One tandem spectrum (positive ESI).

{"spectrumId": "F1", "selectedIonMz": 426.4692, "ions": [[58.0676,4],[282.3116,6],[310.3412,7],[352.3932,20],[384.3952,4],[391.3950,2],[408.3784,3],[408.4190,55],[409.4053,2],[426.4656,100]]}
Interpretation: Best ion formula, uncertain: C28H60NO+. The call may need more than this one scan. Observed at 378 s.

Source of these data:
Organism or sample type: Mus musculus
Study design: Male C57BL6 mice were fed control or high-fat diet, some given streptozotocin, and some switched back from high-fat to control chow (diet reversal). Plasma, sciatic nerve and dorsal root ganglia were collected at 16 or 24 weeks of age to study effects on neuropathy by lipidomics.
Sample metadata: material: dorsal root ganglia; strain: C57BL/6; time: 24 weeks of age; treatment: high-fat diet plus streptozotocin, diet reversed to control
Title: Metabolomics Workbench ST000676 - GNPS - Effect of high fat diet and streptozotocin treatment on neuropathy
